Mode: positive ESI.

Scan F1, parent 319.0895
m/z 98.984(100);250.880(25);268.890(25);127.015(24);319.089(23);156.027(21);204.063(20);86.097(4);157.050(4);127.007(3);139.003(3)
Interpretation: Ion formula probably C13H16N2NaO6+. Another ion of the same compound would help confirm this. (p = 0.51). RT = 2.6 min.
Fragment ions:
- m/z 319.089 C13H16N2NaO6+ (precursor)
- m/z 204.063 C9H11NNaO3+
- m/z 156.027 C4H7NNaO4+
- m/z 127.015 C7H4NaO+
- m/z 86.097 C5H12N+

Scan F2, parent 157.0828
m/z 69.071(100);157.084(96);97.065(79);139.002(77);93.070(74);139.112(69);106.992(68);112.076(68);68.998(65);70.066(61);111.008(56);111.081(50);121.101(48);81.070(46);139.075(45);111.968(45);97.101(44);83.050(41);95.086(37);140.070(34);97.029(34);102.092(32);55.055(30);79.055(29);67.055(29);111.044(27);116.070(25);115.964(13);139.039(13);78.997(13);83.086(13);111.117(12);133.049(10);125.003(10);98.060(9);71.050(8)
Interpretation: By mass alone: 116.070 C5H10NO2+, 112.076 C6H10NO+, 111.044 C6H7O2+, 98.060 C5H8NO+, 97.029 C5H5O2+. No confident formula. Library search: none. RT = 2.6 min

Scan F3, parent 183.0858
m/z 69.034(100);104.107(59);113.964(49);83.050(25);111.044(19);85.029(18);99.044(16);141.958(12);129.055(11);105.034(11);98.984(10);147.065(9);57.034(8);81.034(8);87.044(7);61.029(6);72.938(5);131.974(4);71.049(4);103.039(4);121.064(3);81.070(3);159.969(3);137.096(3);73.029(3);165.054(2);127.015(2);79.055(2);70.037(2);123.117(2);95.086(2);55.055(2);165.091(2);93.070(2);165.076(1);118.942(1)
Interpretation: Tentatively Mannitol, OCC(O)C(O)C(O)C(O)CO or a related isomer (C6H14O6, [M+H]+). (p = 0.67). RT = 2.6 min.
Candidates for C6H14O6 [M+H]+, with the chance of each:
- Mannitol, OCC(O)C(O)C(O)C(O)CO, p=0.67
- 3-(hydroxymethyl)pentane-1,2,3,4,5-pentol, OCC(O)C(O)(CO)C(O)CO, p=0.03
- 3-[(1S)-1,2-dihydroxyethoxy]butane-1,2,4-triol, OCC(O)OC(CO)C(O)CO, p=0.03
- not listed, p=0.27
Fragment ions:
- m/z 147.065 C6H11O4+
- m/z 129.055 C6H9O3+
- m/z 111.044 C6H7O2+
- m/z 99.044 C5H7O2+
- m/z 87.044 C4H7O2+
- m/z 85.029 C4H5O2+
- m/z 83.050 C5H7O+
- m/z 81.034 C5H5O+
- m/z 71.049 C4H7O+
- m/z 69.034 C4H5O+
- m/z 61.029 C2H5O2+
- m/z 57.034 C3H5O+

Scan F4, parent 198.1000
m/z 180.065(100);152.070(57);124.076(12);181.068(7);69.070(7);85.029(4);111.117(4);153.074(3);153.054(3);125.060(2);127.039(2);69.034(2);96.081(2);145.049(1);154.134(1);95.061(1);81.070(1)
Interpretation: By mass alone: 124.076 C7H10NO+, 69.070 C5H9+. No confident formula. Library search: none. RT = 2.6 min

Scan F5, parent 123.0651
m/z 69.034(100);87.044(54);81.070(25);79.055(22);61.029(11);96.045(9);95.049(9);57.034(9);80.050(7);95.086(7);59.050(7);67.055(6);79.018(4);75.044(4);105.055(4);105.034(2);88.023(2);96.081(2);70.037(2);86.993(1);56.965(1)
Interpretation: [M+H]+ of C4H10O4; best candidate, uncertain: Erythritol, OCC(O)C(O)CO. Class: Organooxygen compounds. (p = 0.58). RT = 2.6 min.
Candidates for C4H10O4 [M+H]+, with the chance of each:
- Erythritol, OCC(O)C(O)CO, p=0.58
- butane-1,2,2,4-tetrol, OCCC(O)(O)CO, p=0.03
- not listed, p=0.39
Fragment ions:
- m/z 105.055 C4H9O3+
- m/z 87.044 C4H7O2+
- m/z 75.044 C3H7O2+
- m/z 69.034 C4H5O+
- m/z 61.029 C2H5O2+
- m/z 59.050 C3H7O+
- m/z 57.034 C3H5O+

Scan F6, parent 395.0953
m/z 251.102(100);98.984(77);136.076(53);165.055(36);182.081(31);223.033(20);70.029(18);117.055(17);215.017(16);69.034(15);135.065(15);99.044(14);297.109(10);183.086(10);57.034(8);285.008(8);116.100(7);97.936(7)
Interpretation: By mass alone: 136.076 C8H10NO+, 117.055 C5H9O3+, 99.044 C5H7O2+, 70.029 C3H4NO+, 69.034 C4H5O+, 57.034 C3H5O+. Possible markers: 136.076 (tyrosine immonium). Formula candidates: C12H20N4O9P+ (90% of fragment height). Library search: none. RT = 2.6 min

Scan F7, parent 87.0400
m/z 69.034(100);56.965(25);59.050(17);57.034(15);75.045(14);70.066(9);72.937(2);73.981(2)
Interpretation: No confident formula. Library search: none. RT = 2.6 min

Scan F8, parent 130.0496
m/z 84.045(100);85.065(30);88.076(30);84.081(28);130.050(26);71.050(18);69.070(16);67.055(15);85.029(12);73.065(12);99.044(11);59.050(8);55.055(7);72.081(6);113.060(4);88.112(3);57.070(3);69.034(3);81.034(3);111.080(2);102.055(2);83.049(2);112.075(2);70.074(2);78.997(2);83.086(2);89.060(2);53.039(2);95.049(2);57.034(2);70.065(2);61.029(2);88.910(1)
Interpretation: Ion C5H8NO3+, likely [M+H]+ of C5H7NO3; structure open. RT = 2.6 min

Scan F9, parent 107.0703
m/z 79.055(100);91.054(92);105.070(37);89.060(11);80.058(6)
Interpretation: Ion formula C4H11O3+; adduct and structure open. Much of the strong signal is not assigned to this ion. RT = 2.7 min

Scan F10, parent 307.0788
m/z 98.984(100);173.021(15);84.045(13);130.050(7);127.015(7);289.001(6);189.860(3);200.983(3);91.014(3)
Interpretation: Ion formula probably C8H20O10P+. (p = 0.66). RT = 2.7 min.
Candidates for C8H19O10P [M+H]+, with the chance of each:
- O=P(O)(OCC(O)CO)OCC(O)C(O)C(O)CO (in silico), p=0.20
- not listed, p=0.80
Fragment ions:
- m/z 173.021 C3H10O6P+
- m/z 127.015 C2H8O4P+
- m/z 98.984 H4O4P+

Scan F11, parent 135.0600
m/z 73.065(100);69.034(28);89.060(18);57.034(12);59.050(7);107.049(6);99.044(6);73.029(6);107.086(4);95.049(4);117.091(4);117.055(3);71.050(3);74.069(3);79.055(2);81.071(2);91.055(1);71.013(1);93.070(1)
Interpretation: By mass alone: 73.065 C4H9O+, 59.050 C3H7O+, 57.034 C3H5O+. No confident formula. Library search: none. RT = 2.7 min

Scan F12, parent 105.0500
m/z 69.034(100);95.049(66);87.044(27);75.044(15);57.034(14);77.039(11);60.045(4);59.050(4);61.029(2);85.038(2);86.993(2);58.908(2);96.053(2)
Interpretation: No confident formula. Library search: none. RT = 2.7 min

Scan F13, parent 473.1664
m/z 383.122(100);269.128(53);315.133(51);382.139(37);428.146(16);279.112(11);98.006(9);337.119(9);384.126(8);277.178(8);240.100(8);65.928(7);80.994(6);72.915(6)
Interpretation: Ion formula probably C22H25N4O8+. A better scan would help confirm this. (p = 0.74). RT = 2.7 min.
Candidates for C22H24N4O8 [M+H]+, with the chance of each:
- NC(=O)C(O)C1NC(=O)C(N)Cc2ccc(O)c(c2)Oc2cccc(c2)CC(C(=O)O)NC1=O, p=0.19
- NC(=O)C(O)C1N=C(O)C(N)Cc2ccc(O)c(c2)Oc2ccc(cc2)CC(C(=O)O)N=C1O, p=0.08
- not listed, p=0.73
Fragment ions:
- m/z 428.146 C21H22N3O7+
- m/z 383.122 C20H19N2O6+
- m/z 382.139 C20H20N3O5+
- m/z 337.119 C19H17N2O4+
- m/z 315.133 C17H19N2O4+
- m/z 279.112 C17H15N2O2+
- m/z 269.128 C16H17N2O2+

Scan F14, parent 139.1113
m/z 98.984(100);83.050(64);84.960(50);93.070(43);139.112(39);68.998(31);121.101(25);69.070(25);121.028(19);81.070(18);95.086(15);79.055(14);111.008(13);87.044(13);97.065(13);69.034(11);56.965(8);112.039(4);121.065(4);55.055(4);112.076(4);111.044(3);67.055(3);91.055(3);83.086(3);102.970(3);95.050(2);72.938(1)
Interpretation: Ion C9H15O+, likely [M+H]+ of C9H14O; structure open. (p = 0.75). RT = 2.7 min.
Candidates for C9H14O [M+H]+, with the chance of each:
- Isophorone, CC1=CC(=O)CC(C)(C)C1, p=0.04
- 7-methylocta-1,6-dien-3-one, C=CC(=O)CCC=C(C)C, p=0.04
- Trans,cis-2,6-Nonadienal, CCC=CCCC=CC=O, p=0.03
- not listed, p=0.89
Fragment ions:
- m/z 139.112 C9H15O+ (precursor)
- m/z 121.101 C9H13+
- m/z 97.065 C6H9O+
- m/z 95.086 C7H11+
- m/z 93.070 C7H9+
- m/z 83.050 C5H7O+
- m/z 81.070 C6H9+
- m/z 79.055 C6H7+
- m/z 69.070 C5H9+
- m/z 69.034 C4H5O+

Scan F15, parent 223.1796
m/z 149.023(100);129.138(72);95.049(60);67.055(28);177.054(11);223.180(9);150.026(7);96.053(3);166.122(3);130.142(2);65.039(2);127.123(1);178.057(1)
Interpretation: Ion C13H23N2O+, likely [M+H]+ of C13H22N2O; structure open. (p = 0.99). RT = 2.7 min.
Candidates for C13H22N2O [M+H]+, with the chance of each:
- Nigragillin, CC=CC=CC(=O)N1CC(C)N(C)CC1C, p=0.28
- 1-(2,4,6-trimethylpiperazin-1-yl)hexa-2,4-dien-1-one, CC=CC=CC(=O)N1C(C)CN(C)CC1C, p=0.10
- not listed, p=0.62
Fragment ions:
- m/z 223.180 C13H23N2O+ (precursor)
- m/z 129.138 C7H17N2+
- m/z 95.049 C6H7O+
- m/z 67.055 C5H7+

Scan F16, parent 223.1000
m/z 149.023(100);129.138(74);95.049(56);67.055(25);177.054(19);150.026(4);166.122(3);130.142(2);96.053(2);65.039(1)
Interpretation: By mass alone: 67.055 C5H7+. No confident formula. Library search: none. RT = 2.7 min

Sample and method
The study covers: Bacteria, Fungi
MS platform: Q Exactive Plus
Study design: Building material coupons (OSB, MDF, gypsum, mold-resistant gypsum) were naturally inoculated at three locations, then wetted or kept dry at high humidity and swabbed over 30 days. Metabolomics, amplicon sequencing and qPCR were used to follow microbial and metabolic succession.
Setting: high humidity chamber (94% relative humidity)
Material: building material coupon swab
Dataset: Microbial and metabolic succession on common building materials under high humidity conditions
Tags: metabolomics, built environment
